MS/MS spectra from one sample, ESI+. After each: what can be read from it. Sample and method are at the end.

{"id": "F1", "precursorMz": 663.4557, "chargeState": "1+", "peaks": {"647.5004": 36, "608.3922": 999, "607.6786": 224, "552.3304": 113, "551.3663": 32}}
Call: Composition C42H64O4P+; not identified further. This scan alone may not settle the call. Some main peaks are unassigned, so the spectrum may be mixed. Eluted at 1277 s.

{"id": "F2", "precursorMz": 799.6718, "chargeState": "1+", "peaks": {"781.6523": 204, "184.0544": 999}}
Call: Ion formula probably C46H92N2O6P+. This scan alone may not settle the call. Some main peaks are unassigned, so the spectrum may be mixed. Eluted at 1350 s.

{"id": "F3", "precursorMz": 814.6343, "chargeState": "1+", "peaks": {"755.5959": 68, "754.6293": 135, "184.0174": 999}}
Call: Ion formula probably C46H89NO8P+. Eluted at 1314 s.
Assigned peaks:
  m/z 184.0174 C7H7NO3P+
  m/z 755.5959 C44H84O7P+ (C2H5NO lost)

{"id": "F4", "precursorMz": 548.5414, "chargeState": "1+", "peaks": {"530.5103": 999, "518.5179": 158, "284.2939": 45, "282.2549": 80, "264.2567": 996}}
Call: Composition C36H70NO2+; not identified further. This scan alone may not settle the call. Some main peaks are unassigned, so the spectrum may be mixed. Eluted at 1334 s.

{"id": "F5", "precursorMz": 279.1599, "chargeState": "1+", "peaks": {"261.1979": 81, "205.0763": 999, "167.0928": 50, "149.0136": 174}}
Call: Composition C16H23O4+; not identified further. This scan alone may not settle the call. Some main peaks are unassigned, so the spectrum may be mixed. Eluted at 1279 s.

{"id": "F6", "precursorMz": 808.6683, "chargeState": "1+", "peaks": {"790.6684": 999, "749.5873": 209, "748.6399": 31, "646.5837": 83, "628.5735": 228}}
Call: Ion formula probably C48H90NO8+. Eluted at 1342 s.

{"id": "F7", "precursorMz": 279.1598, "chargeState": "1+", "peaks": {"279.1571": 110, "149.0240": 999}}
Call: Tentatively Dibutyl phthalate, CCCCOC(=O)c1ccccc1C(=O)OCCCC or a related isomer (C16H22O4, [M+H]+). Class: Benzene and substituted derivatives. Eluted at 1339 s.
Possible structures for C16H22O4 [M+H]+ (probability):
  Dibutyl phthalate, CCCCOC(=O)c1ccccc1C(=O)OCCCC, p=51%
  Diisobutyl phthalate, CC(C)COC(=O)c1ccccc1C(=O)OCC(C)C, p=7%
  MEHP, CCCCC(CC)COC(=O)c1ccccc1C(=O)O, p=5%
  other, p=37%
Assigned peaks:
  m/z 149.0240 C8H5O3+ (C8H18O lost)
  m/z 279.1571 C16H23O4+ (precursor)

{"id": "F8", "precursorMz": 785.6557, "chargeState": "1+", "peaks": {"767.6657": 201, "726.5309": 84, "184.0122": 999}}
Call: Ion formula probably C45H90N2O6P+. Eluted at 1317 s.

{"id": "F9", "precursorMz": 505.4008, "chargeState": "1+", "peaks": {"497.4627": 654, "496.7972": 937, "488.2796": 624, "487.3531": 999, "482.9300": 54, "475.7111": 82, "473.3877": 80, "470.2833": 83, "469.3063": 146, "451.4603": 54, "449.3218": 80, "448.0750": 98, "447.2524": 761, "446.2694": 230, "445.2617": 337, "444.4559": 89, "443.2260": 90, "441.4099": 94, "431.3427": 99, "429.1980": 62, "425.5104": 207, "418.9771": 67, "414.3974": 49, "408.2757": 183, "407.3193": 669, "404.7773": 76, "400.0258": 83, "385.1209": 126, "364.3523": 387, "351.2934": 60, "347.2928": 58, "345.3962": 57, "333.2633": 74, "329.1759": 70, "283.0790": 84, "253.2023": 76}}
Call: Ion formula probably C30H53N2O4+. This scan alone may not settle the call. Eluted at 1318 s.

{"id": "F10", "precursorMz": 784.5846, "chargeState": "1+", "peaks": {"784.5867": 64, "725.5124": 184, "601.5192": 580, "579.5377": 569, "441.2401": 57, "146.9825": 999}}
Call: Ion formula probably C42H84NNaO8P+. Class: Glycerophospholipids. Eluted at 1307 s.
Assigned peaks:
  m/z 146.9825 C2H5NaO4P+
  m/z 441.2401 C21H39NaO6P+
  m/z 725.5124 C39H75NaO8P+ (C3H9N lost)
  m/z 784.5867 C42H84NNaO8P+ (precursor)

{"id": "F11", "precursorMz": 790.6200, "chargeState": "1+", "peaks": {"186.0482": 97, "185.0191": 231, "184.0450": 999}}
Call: Ion formula probably C47H84NO8+. Eluted at 1307 s.
Assigned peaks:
  m/z 184.0450 C4H10NO7+

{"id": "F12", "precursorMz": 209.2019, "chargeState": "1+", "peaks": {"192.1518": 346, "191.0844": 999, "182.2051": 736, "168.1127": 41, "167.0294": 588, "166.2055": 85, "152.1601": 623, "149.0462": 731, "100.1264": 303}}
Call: Composition C13H25N2+; not identified further. This scan alone may not settle the call. Eluted at 1286 s.

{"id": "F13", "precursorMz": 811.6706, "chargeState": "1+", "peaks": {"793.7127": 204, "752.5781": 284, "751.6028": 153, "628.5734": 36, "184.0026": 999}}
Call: Ion formula probably C47H92N2O6P+. This scan alone may not settle the call. Eluted at 1320 s.

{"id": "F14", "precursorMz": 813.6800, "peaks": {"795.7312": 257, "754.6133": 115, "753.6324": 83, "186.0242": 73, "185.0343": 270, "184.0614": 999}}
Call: Ion formula probably C47H94N2O6P+. This scan alone may not settle the call. Eluted at 1321 s.

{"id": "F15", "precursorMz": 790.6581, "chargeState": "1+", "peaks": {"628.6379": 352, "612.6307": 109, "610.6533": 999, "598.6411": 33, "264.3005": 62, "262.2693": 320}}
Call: Tentatively the lipid HexCer 42:3;O2 (C48H89NO8, [M+H-H2O]+). This scan alone may not settle the call. Eluted at 1345 s.
Assigned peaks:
  m/z 610.6533 C40H84NO2+ (C8H4O5 lost)
  m/z 612.6307 C39H82NO3+ (C9H6O4 lost)
  m/z 628.6379 C43H82NO+ (C5H6O6 lost)

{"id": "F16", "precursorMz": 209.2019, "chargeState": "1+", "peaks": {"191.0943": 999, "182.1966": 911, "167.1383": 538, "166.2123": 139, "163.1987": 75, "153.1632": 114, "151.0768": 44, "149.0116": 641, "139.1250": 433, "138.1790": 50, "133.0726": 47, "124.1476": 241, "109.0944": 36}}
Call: Composition C13H25N2+; not identified further. This scan alone may not settle the call. Eluted at 1333 s.

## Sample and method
Organism or sample type: Homo sapiens
Mass spectrometer: LTQ Velos ETD
Material: cerebrospinal fluid
Clinical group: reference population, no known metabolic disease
Method: LC-MS/MS lipidomics, positive mode
Dataset: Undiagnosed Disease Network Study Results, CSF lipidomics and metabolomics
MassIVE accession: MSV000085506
